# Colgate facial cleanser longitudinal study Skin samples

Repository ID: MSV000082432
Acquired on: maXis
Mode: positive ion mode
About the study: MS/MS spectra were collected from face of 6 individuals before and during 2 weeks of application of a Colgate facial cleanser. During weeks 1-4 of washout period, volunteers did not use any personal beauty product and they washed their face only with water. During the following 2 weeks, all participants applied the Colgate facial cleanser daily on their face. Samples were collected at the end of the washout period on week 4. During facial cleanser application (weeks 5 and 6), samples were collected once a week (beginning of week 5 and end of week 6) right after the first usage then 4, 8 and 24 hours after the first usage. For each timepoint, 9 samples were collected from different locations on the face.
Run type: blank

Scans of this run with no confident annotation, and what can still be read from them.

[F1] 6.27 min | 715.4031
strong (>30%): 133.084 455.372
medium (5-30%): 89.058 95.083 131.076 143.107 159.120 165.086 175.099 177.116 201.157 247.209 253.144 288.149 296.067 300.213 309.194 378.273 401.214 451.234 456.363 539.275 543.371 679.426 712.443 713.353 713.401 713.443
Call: Losses from the precursor: HCl to 679.426. Formula: undetermined. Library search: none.

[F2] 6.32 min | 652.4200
strong (>30%): 184.073 [C5H15NO4P+] 652.417 [C32H63NO10P+ (precursor)]
medium (5-30%): 133.081 245.202 533.318 563.344 [C32H52O6P+ loss of H11NO4] 649.449 650.455
weak (<5%): 93.069 [C7H9+] 107.086 [C8H11+] 127.113 171.117 [C13H15+] 174.117 177.049 193.086 [C11H13O3+] 261.111 261.164 [C20H21+] 267.150 291.229 [C19H31O2+] 335.273 337.116 345.230 349.283 359.257 361.196 [C14H34O8P+] 409.234 [C19H38O7P+] 425.274 463.250
Call: Tentative composition C32H63NO10P+. This scan alone may not settle the call.

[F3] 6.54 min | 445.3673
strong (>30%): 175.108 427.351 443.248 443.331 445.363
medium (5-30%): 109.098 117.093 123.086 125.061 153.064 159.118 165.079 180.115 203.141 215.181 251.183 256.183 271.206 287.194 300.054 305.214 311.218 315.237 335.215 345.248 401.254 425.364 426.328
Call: Tentative composition C29H49O3+. Some main peaks are unassigned, so the spectrum may be mixed.

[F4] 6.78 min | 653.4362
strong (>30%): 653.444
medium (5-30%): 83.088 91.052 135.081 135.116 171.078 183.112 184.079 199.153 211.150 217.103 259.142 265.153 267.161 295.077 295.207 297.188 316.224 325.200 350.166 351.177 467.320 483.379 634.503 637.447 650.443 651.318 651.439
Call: Fragments with one fitting formula: 135.081 C9H11O+. Formula: undetermined. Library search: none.

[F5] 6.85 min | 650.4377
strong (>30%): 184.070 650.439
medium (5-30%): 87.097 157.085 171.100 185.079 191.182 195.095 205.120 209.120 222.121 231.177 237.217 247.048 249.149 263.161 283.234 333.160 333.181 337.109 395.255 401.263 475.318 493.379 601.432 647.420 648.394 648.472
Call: Tentative composition C33H65NO9P+.

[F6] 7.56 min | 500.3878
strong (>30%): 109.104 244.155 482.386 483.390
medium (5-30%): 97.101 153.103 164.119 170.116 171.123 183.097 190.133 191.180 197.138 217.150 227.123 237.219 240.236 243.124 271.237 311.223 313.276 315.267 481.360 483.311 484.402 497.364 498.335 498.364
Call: Fragments with one fitting formula: 153.103 C8H13N2O+, 97.101 C7H13+. Formula: undetermined. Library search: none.

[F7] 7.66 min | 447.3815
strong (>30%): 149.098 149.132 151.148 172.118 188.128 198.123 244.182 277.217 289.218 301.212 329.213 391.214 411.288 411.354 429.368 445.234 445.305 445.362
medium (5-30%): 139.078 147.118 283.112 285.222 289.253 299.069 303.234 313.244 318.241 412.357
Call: Tentative composition C29H51O3+. Some main peaks are unassigned, so the spectrum may be mixed.

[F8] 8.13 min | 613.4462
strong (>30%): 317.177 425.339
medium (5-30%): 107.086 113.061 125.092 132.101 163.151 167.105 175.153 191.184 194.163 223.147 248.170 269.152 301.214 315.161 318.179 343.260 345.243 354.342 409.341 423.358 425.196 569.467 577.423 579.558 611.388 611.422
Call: Tentative composition C38H61O6+.

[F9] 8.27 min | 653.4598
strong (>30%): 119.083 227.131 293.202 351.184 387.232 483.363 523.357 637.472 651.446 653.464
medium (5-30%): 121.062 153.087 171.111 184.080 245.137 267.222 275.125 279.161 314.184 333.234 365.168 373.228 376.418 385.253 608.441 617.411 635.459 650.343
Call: The ion is C37H65O9+. This ion alone may not settle the call. Some main peaks are unassigned, so the spectrum may be mixed.

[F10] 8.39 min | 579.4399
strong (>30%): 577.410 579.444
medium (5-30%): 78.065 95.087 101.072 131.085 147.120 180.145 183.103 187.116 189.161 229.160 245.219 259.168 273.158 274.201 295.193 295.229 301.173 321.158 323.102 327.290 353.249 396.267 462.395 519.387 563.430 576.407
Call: Fragments with one fitting formula: 131.085 C10H11+, 101.072 C4H9N2O+. Formula: undetermined. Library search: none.

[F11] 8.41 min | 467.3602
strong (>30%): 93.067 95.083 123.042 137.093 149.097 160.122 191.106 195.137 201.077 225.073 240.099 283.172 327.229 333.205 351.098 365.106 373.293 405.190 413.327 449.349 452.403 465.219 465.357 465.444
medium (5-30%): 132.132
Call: Losses from the precursor: H2O to 449.349, 3 H2O to 413.327. Fragments with one fitting formula: 149.097 C10H13O+. Formula: undetermined. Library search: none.

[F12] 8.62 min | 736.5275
strong (>30%): 117.090 [C6H13O2+] 175.132 [C9H19O3+] 307.151
medium (5-30%): 97.064 [C6H9O+] 101.023 [C4H5O3+] 133.103 139.031 139.071 180.182 183.101 [C10H15O3+] 227.085 [C18H11+] 233.170 234.172 251.194 253.192 260.197 [C15H27NNaO+] 291.185 291.222 295.199 305.149 437.194 453.250 531.447 599.424 669.963 733.492 734.495 734.608
Call: Tentatively the lipid HexCer 34:2;O3 (C40H75NO9, [M+Na]+). This ion alone may not settle the call.

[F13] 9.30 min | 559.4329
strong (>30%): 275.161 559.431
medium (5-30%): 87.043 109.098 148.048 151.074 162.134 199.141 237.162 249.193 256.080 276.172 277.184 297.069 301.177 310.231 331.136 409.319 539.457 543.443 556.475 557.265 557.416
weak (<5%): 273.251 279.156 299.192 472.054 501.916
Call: Tentative composition C35H59O5+. Some main peaks are unassigned, so the spectrum may be mixed.

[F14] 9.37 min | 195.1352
strong (>30%): 95.049 95.083 101.060 [C5H9O2+ loss of C5H11Na]
medium (5-30%): 128.071 159.121 177.125 [C10H18NaO+ loss of H2O]
Call: Ion C10H20NaO2+, likely [M+Na]+ of C10H20O2; structure open.
Structure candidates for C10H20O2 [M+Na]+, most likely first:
Hydroxycitronellal, CC(CC=O)CCCC(C)(C)O 0.43
none of these 0.57

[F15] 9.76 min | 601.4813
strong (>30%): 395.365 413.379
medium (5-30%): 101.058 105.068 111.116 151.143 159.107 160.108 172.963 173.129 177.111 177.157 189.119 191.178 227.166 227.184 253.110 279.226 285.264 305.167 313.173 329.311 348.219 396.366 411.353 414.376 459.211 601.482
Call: Tentative composition C38H65O5+. This scan alone may not settle the call.

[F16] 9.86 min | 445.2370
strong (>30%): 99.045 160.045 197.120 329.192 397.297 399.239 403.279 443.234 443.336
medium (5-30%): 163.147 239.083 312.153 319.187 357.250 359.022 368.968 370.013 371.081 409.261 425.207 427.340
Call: Losses from the precursor: HCl to 409.261. Fragments with one fitting formula: 99.045 C5H7O2+. Formula: undetermined. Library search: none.
